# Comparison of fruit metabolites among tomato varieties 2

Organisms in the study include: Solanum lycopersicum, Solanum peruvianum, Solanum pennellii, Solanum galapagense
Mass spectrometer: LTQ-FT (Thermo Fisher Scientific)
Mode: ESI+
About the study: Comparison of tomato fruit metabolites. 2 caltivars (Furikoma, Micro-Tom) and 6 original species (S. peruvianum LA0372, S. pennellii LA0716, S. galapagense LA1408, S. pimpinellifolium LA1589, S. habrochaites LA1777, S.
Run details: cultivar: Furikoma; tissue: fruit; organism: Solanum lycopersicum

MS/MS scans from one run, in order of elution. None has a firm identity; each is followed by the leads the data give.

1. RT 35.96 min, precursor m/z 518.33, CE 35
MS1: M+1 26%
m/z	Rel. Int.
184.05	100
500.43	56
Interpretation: Tentative composition C26H49NO7P+. Likely class: Glycerophospholipids. A better scan would help confirm this.

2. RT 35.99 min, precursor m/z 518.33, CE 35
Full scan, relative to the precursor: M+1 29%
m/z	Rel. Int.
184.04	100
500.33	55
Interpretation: Tentative composition C26H49NO7P+. Likely class: Glycerophospholipids. A better scan would help confirm this.

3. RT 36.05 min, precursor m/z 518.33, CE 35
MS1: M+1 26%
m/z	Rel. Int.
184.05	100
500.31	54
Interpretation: Tentative composition C26H49NO7P+. Likely class: Glycerophospholipids. A better scan would help confirm this.

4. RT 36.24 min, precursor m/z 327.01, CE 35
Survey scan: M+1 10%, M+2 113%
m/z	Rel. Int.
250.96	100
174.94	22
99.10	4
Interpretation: Likely inorganic or metal-containing ion. A better scan would help confirm this.

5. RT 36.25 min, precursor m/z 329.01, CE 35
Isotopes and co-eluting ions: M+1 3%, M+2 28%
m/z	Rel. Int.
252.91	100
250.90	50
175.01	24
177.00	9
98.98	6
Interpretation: Likely inorganic or metal-containing ion.

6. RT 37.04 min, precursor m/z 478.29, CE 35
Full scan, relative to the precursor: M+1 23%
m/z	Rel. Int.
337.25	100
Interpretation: Tentative composition C23H45NO7P+. A better scan would help confirm this.

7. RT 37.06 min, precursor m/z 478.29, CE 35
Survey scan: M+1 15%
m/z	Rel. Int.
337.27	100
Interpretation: Tentative composition C23H45NO7P+.

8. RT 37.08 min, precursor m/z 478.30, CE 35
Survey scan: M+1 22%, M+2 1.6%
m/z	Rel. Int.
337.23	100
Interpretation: A weak lead: LPE 18:2, C23H44NO7P, [M+H]+. A better scan would help confirm this.

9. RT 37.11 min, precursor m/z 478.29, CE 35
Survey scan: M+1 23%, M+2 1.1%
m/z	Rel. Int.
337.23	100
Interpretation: Tentative composition C23H45NO7P+. A better scan would help confirm this.

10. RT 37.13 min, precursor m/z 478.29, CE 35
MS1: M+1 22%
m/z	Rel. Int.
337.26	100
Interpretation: A weak lead: LPE 18:2, C23H44NO7P, [M+H]+. A better scan would help confirm this.

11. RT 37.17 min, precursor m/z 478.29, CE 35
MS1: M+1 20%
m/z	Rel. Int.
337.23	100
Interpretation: Tentative composition C23H45NO7P+. A better scan would help confirm this.

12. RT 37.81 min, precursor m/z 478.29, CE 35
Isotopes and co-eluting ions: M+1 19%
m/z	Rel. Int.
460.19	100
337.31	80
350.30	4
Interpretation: Tentative composition C23H45NO7P+. A better scan would help confirm this.

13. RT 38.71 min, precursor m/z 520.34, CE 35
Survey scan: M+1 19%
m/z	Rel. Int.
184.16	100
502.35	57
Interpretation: Tentative composition C26H51NO7P+. A better scan would help confirm this.

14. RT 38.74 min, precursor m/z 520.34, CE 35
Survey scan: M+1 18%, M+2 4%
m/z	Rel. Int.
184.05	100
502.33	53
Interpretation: Tentative composition C26H51NO7P+. A better scan would help confirm this.

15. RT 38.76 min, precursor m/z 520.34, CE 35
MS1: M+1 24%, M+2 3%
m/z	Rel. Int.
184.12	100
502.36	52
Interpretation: Tentative composition C26H51NO7P+. A better scan would help confirm this.

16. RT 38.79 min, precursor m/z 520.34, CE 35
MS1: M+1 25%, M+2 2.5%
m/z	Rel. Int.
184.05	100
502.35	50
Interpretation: Tentative composition C26H51NO7P+. A better scan would help confirm this.

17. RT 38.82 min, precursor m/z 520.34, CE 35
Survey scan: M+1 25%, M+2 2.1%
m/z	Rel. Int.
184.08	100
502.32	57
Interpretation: Tentative composition C26H51NO7P+. A better scan would help confirm this.

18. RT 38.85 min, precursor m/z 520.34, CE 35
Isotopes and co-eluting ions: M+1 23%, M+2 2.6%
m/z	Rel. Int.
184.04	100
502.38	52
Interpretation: Tentative composition C26H51NO7P+. A better scan would help confirm this.

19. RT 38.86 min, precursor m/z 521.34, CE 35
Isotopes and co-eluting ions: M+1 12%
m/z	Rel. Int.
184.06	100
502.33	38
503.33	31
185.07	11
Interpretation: Tentative composition C26H51NO7P+. What was isolated is the M+1 isotope of that ion.

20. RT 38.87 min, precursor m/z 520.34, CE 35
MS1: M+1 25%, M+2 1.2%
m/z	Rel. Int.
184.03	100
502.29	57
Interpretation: Tentative composition C26H51NO7P+. A better scan would help confirm this.

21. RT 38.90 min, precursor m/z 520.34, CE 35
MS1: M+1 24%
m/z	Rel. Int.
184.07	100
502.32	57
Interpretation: A weak lead: LPC 18:2, C26H50NO7P, [M+H]+. A better scan would help confirm this.

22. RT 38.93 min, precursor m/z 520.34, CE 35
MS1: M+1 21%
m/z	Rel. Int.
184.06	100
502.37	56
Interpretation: C26H51NO7P+; most likely C26H50NO7P as [M+H]+. No structure assigned. A better scan would help confirm this.

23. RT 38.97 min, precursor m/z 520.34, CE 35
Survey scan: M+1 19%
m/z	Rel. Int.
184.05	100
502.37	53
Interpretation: C26H51NO7P+; most likely C26H50NO7P as [M+H]+. No structure assigned. Likely class: Glycerophospholipids. A better scan would help confirm this.

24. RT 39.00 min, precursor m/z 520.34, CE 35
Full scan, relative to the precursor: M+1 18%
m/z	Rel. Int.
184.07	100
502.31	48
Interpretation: Tentative composition C26H51NO7P+. A better scan would help confirm this.

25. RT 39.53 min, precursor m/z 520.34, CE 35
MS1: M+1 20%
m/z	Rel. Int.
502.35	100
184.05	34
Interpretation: Tentative composition C26H51NO7P+. A better scan would help confirm this.

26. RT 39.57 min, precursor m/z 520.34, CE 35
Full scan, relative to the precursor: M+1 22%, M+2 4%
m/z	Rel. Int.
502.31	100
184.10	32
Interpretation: Tentative composition C26H51NO7P+. A better scan would help confirm this.

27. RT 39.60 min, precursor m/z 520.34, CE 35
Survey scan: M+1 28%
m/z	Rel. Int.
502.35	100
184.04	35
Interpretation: Tentative composition C26H51NO7P+. A better scan would help confirm this.

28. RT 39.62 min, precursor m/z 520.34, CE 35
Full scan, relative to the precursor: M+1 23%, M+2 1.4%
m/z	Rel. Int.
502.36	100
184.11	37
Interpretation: Tentative composition C26H51NO7P+. A better scan would help confirm this.

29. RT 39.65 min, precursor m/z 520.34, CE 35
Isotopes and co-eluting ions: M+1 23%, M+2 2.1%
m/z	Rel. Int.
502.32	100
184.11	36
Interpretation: Tentative composition C26H51NO7P+. A better scan would help confirm this.

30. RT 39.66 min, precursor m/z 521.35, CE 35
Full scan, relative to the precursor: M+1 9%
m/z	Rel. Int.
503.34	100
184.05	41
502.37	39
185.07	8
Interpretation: Tentative composition C26H51NO7P+. What was isolated is the M+1 isotope of that ion.

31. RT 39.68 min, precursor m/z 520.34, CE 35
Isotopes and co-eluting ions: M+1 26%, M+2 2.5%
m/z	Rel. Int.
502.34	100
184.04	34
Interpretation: Tentative composition C26H51NO7P+. A better scan would help confirm this.

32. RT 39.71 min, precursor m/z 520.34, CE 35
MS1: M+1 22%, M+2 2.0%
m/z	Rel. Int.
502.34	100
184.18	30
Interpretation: Tentative composition C26H51NO7P+. A better scan would help confirm this.

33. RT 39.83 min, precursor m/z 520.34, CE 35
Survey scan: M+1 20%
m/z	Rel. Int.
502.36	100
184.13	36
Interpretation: Tentative composition C26H51NO7P+. A better scan would help confirm this.

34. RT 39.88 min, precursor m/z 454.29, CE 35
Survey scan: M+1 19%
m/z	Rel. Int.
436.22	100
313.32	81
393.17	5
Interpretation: Tentative composition C21H45NO7P+. A better scan would help confirm this.
